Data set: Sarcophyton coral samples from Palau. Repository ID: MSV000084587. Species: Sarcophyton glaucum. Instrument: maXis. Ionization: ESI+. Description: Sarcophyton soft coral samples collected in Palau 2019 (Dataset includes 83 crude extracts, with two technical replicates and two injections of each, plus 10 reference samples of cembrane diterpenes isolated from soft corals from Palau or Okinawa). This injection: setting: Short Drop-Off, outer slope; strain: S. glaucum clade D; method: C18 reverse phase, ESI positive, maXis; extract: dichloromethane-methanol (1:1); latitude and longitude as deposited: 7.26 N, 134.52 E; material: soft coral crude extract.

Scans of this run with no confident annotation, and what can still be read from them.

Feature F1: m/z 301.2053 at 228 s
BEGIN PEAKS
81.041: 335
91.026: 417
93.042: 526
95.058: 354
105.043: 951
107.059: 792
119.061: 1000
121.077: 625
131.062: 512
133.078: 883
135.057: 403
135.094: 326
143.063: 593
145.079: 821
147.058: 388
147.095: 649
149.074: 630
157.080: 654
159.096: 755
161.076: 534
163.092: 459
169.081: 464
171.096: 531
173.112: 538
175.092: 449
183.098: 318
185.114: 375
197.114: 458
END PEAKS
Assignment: Not annotated.

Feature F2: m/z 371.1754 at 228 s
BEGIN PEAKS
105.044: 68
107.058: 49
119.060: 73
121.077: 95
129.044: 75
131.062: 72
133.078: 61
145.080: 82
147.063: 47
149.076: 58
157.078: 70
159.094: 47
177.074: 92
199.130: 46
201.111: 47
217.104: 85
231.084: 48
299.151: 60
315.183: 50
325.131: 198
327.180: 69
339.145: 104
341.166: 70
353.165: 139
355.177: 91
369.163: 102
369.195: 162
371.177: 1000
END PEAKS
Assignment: Losses from the precursor: H2O to 353.165. Fragments with one fitting formula: 129.044 C8H5N2+, 119.060 C7H7N2+.

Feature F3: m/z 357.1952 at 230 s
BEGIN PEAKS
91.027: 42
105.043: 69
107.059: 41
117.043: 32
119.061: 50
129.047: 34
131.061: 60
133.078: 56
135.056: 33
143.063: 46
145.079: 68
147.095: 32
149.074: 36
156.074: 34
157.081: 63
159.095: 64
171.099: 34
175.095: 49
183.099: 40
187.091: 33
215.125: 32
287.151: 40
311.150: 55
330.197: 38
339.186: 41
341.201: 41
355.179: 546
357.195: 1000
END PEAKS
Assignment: Fragments with one fitting formula: 119.061 C7H7N2+. Candidate ion formulas, none certain: C17H30N2O4P+ (score 0.25, explains 36%).

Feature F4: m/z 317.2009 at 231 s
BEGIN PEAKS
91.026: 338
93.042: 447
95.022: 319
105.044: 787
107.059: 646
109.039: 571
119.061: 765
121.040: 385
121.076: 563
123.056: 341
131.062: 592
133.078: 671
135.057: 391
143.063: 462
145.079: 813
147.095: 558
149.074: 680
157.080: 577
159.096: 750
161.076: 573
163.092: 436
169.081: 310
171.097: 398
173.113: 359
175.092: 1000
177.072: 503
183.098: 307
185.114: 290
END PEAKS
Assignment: Fragments with one fitting formula: 119.061 C7H7N2+.

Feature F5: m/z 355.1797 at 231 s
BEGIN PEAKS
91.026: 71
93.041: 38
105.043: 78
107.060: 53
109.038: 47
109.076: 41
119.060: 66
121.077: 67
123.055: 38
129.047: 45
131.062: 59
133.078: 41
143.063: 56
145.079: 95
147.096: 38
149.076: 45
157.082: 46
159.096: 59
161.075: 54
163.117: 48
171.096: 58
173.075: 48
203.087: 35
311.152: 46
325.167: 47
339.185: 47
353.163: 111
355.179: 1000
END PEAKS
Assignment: Fragments with one fitting formula: 123.055 C6H7N2O+, 119.060 C7H7N2+, 109.076 C6H9N2+.

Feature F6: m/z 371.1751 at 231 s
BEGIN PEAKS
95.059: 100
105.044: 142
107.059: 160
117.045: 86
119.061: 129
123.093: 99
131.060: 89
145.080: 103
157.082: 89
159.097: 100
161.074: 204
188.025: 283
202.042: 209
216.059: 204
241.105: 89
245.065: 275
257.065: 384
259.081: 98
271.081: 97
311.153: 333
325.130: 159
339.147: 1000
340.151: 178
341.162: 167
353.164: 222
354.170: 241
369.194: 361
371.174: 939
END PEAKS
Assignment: Losses from the precursor: H2O to 353.164, C2H4O2 to 311.153. Fragments with one fitting formula: 117.045 C7H5N2+.

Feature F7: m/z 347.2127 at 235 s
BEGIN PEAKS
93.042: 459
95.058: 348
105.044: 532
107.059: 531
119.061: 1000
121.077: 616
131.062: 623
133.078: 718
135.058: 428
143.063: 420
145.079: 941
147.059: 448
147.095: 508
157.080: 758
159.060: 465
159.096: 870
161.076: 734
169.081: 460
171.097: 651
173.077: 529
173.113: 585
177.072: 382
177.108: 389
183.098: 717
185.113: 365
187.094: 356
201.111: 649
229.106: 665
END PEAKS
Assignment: Fragments with one fitting formula: 119.061 C7H7N2+.

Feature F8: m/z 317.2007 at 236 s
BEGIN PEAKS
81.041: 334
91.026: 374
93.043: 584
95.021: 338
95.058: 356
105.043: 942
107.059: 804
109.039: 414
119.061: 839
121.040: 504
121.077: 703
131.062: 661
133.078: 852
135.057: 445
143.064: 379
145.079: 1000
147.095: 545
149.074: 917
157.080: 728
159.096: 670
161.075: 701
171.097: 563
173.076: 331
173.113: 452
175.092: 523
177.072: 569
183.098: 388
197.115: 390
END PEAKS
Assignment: Fragments with one fitting formula: 119.061 C7H7N2+.

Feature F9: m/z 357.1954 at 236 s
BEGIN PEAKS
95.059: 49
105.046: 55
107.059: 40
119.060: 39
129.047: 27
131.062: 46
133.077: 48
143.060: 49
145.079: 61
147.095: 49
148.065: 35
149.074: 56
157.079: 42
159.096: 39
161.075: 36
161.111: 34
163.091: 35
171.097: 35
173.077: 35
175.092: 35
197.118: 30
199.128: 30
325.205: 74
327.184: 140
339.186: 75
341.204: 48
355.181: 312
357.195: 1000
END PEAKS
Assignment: Losses from the precursor: CH2O to 327.184. Fragments with one fitting formula: 143.060 C9H7N2+, 119.060 C7H7N2+. Candidate ion formulas, none certain: C16H29N4O3S+ (score 0.37, explains 60%).

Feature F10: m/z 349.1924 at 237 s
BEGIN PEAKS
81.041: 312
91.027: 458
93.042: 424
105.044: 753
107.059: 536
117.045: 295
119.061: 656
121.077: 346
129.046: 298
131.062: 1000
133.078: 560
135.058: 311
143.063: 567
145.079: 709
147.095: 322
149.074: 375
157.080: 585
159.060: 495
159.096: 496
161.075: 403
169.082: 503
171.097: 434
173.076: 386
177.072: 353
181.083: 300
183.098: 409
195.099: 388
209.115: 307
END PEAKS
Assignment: Fragments with one fitting formula: 119.061 C7H7N2+, 117.045 C7H5N2+.

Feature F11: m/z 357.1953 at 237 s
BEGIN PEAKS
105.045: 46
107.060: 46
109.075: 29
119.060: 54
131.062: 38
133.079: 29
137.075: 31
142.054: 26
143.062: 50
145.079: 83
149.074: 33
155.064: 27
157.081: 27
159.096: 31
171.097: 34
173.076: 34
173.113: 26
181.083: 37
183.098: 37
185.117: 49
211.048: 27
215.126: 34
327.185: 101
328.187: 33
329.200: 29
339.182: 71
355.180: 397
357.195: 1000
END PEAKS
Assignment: Losses from the precursor: CH2O to 327.185. Fragments with one fitting formula: 119.060 C7H7N2+, 107.060 C6H7N2+, 105.045 C6H5N2+.

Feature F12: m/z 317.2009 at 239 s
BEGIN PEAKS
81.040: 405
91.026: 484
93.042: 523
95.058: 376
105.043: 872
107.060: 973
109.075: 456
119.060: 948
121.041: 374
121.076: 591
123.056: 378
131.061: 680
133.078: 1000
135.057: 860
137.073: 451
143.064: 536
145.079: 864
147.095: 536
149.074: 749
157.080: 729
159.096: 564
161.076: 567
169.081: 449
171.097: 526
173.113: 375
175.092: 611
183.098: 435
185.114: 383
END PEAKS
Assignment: Fragments with one fitting formula: 119.060 C7H7N2+.

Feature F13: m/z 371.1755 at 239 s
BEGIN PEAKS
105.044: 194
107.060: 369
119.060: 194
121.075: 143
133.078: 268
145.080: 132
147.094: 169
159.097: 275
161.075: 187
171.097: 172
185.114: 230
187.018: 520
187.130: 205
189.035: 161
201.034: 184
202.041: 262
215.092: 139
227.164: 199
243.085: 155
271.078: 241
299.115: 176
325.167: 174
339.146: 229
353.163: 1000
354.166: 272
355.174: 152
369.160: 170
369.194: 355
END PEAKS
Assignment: Losses from the precursor: H2O to 353.163. Fragments with one fitting formula: 119.060 C7H7N2+, 105.044 C6H5N2+.

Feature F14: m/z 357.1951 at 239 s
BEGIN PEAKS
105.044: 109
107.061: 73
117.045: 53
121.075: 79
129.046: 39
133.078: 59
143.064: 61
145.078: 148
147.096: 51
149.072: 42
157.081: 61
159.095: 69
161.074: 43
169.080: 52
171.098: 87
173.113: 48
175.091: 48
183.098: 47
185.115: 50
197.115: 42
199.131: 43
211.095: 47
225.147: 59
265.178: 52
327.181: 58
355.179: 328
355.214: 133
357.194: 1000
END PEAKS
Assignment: Fragments with one fitting formula: 117.045 C7H5N2+, 107.061 C6H7N2+.

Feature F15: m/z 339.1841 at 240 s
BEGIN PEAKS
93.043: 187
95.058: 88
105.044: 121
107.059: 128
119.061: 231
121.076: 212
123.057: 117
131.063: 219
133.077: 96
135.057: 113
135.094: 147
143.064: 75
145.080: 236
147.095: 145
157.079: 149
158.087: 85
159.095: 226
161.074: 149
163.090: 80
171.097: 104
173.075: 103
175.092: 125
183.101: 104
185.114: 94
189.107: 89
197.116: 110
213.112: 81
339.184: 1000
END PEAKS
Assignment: Fragments with one fitting formula: 119.061 C7H7N2+, 105.044 C6H5N2+.

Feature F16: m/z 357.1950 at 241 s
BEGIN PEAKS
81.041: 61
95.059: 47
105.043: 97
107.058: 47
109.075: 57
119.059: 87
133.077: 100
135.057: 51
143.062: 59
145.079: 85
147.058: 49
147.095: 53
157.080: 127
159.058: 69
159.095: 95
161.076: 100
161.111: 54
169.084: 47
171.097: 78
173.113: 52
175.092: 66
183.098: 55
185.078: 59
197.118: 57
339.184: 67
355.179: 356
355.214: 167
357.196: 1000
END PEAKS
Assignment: Losses from the precursor: H2O to 339.184.

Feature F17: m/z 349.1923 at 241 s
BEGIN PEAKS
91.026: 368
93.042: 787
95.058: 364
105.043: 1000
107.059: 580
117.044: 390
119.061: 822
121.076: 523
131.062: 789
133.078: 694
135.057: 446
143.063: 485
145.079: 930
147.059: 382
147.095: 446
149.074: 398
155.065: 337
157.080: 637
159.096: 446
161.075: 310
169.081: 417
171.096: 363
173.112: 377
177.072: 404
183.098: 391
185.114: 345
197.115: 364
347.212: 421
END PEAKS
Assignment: Fragments with one fitting formula: 117.044 C7H5N2+.

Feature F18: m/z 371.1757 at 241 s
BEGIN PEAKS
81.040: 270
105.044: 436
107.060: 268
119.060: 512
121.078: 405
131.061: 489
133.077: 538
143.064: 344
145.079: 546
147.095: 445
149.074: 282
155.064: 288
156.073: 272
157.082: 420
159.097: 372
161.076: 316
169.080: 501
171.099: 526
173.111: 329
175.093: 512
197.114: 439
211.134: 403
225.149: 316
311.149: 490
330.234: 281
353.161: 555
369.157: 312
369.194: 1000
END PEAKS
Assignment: No confident match or formula.

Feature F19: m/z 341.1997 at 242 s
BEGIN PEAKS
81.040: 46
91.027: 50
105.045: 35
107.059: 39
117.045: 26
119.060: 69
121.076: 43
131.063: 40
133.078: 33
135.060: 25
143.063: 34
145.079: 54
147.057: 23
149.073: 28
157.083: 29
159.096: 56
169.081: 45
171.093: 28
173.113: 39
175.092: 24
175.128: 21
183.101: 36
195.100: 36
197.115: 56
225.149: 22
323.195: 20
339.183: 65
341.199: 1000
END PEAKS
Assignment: Fragments with one fitting formula: 119.060 C7H7N2+, 117.045 C7H5N2+, 105.045 C6H5N2+.
